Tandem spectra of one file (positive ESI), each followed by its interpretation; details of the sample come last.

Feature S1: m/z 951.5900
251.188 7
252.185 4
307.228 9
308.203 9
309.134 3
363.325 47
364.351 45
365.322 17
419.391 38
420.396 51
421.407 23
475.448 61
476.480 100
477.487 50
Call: Ion formula probably C56H87O8P2+. What was isolated is the M+2 isotope of that ion. (p = 0.64). Observed at 20.4 min.

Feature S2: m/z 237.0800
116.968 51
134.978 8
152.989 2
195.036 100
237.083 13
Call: Probably not a sample metabolite as such: calcium adduct ion, CaC8H21O3S+. (p = 0.93). Observed at 20.2 min.

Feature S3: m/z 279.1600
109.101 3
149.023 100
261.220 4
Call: Tentatively Dibutyl phthalate, CCCCOC(=O)c1ccccc1C(=O)OCCCC or a related isomer (C16H22O4, [M+H]+). (p = 0.52). Observed at 19.8 min.
Ranked candidates for C16H22O4 [M+H]+: 0.52 Dibutyl phthalate, CCCCOC(=O)c1ccccc1C(=O)OCCCC | 0.07 Diisobutyl phthalate, CC(C)COC(=O)c1ccccc1C(=O)OCC(C)C | 0.05 MEHP, CCCCC(CC)COC(=O)c1ccccc1C(=O)O | 0.36 other
Peak assignments: 149.023 C8H5O3+

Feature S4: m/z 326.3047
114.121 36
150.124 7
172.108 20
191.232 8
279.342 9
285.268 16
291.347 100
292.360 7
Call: Ion formula C20H40NO2+; adduct and structure open. Much of the strong signal is not assigned to this ion. Observed at 20.1 min.

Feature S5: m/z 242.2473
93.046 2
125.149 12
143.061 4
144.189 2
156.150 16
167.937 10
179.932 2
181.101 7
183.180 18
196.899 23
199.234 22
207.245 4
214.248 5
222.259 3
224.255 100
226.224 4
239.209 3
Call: Ion formula probably C15H32NO+. A better scan would help confirm this. Much of the strong signal is not assigned to this ion. Observed at 20.7 min.

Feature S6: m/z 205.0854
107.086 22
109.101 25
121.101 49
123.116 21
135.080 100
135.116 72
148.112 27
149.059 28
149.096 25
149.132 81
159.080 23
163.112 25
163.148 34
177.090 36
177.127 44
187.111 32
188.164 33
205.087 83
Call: Ion formula C12H13O3+; adduct and structure open. Observed at 19.8 min.

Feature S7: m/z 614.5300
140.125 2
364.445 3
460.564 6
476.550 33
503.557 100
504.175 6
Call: Reads as inorganic or metal-containing ion. A better scan would help confirm this. (p = 0.75). Observed at 20.0 min.

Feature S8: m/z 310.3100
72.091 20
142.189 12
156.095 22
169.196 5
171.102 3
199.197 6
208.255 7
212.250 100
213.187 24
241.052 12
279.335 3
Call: Ion formula probably C20H40NO+. (p = 0.75). Observed at 20.1 min.

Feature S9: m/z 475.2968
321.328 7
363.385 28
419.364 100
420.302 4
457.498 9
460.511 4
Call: Ion formula probably C28H44O4P+. A better scan would help confirm this. Much of the strong signal is not assigned to this ion. Observed at 20.8 min.

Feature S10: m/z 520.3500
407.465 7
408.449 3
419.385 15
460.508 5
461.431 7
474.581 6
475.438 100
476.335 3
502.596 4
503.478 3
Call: Ion formula probably C30H51NO4P+. A better scan would help confirm this. Much of the strong signal is not assigned to this ion. Observed at 20.0 min.

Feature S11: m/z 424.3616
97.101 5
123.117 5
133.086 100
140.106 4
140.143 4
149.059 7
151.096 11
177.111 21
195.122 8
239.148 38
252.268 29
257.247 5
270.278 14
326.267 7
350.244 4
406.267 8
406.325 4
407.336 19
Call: [M+NH4]+ of C22H46O6; probably Laureth-5, CCCCCCCCCCCCOCCOCCOCCOCCOCCO or a near isomer. (p = 0.76). Observed at 20.1 min.
Ranked candidates for C22H46O6 [M+NH4]+: 0.76 Laureth-5, CCCCCCCCCCCCOCCOCCOCCOCCOCCO | 0.24 other
Peak assignments: 97.101 C7H13+ | 123.117 C9H15+ | 151.096 C6H15O4+ | 195.122 C8H19O5+ | 239.148 C10H23O6+ | 326.267 C19H36NO3+ loss of C3H14O3 | 407.336 C22H47O6+ loss of NH3

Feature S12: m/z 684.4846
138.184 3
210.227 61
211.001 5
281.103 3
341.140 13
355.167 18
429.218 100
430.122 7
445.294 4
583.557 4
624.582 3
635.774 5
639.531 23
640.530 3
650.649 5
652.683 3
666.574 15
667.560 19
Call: Reads as siloxane background ion. A better scan would help confirm this. (p = 0.93). Observed at 20.3 min.

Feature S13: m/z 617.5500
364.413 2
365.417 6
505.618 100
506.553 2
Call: Reads as inorganic or metal-containing ion. A better scan would help confirm this. (p = 0.74). Observed at 20.0 min.

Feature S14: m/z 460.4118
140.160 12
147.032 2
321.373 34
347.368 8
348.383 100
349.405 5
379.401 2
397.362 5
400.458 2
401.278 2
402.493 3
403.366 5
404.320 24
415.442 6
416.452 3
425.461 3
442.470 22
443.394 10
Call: Ion formula probably C30H54NO2+. A better scan would help confirm this. Observed at 20.1 min.

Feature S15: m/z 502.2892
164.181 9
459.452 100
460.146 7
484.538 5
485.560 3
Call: Ion formula C23H46NNaO7P+; adduct and structure open. A better scan would help confirm this. Much of the strong signal is not assigned to this ion. Observed at 20.6 min.

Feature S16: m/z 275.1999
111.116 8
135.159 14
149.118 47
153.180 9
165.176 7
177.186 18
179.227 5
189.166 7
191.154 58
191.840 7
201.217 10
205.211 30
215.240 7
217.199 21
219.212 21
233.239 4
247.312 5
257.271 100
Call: Ion formula C18H27O2+; adduct and structure open. A better scan would help confirm this. Much of the strong signal is not assigned to this ion. Observed at 20.2 min.

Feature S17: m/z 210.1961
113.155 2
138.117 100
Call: Ion formula C12H24N3+; adduct and structure open. A better scan would help confirm this. Observed at 20.0 min.

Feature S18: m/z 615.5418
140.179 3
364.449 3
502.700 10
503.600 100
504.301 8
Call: Reads as inorganic or metal-containing ion. A better scan would help confirm this. (p = 0.78). Observed at 19.8 min.

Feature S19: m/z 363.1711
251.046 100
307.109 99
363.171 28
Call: Ion formula probably C20H28O4P+. (p = 0.54). Observed at 19.8 min.
Ranked candidates for C20H27O4P [M+H]+: 0.23 bis(4-tert-butylphenyl) hydrogen phosphate, CC(C)(C)c1ccc(OP(=O)(O)Oc2ccc(C(C)(C)C)cc2)cc1 | 0.08 bis(2-tert-butylphenyl) hydrogen phosphate, CC(C)(C)c1ccccc1OP(=O)(O)Oc1ccccc1C(C)(C)C | 0.69 other
Peak assignments: 251.046 C12H12O4P+ | 307.109 C16H20O4P+ loss of C4H8 | 363.171 precursor

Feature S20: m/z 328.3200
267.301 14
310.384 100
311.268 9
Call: Ion formula C20H42NO2+; adduct and structure open. Much of the strong signal is not assigned to this ion. Observed at 20.6 min.

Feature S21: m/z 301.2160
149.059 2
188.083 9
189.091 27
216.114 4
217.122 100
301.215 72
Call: Likely formula C20H28O2 ([M+H]+, ion C20H29O2+). (p = 0.86). Observed at 19.9 min.
Peak assignments: 189.091 C12H13O2+ | 217.122 C14H17O2+ loss of C6H12 | 301.215 precursor

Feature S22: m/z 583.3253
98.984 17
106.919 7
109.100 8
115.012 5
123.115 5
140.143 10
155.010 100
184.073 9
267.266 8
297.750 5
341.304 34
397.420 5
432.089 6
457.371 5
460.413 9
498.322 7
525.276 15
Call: Tentatively the lipid LPI 18:0 (C27H53O12P, [M+H-H2O]+). A better scan would help confirm this. (p = 0.53). Observed at 20.8 min.
Peak assignments: 98.984 H4O4P+ | 109.100 C8H13+ | 155.010 C3H8O5P+ | 341.304 C21H41O3+

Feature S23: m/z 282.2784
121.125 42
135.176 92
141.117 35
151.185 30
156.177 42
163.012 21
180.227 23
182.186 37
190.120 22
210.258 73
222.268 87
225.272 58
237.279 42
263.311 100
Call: Ion formula probably C18H36NO+. Observed at 20.2 min.

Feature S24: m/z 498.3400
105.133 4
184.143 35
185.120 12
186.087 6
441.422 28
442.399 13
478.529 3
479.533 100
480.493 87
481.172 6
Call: Ion formula probably C27H48NO7+. This ion alone may not settle the call. Much of the strong signal is not assigned to this ion. Observed at 20.0 min.

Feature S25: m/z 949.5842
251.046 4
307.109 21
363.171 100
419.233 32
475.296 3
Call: Ion formula probably C56H87O8P2+. (p = 0.68). Observed at 20.3 min.
Ranked candidates for C28H43O4P [2M+H]+: 0.30 bis(2,4-ditert-butylphenyl) hydrogen phosphate, CC(C)(C)c1ccc(OP(=O)(O)Oc2ccc(C(C)(C)C)cc2C(C)(C)C)c(C(C)(C)C)c1 | 0.70 other

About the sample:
Sample origin: Homo sapiens
Instrument: LTQ Orbitrap Velos
Time: 12 h
Material: primary human airway epithelial cells
Treatment: icMERS-CoV infection
Method: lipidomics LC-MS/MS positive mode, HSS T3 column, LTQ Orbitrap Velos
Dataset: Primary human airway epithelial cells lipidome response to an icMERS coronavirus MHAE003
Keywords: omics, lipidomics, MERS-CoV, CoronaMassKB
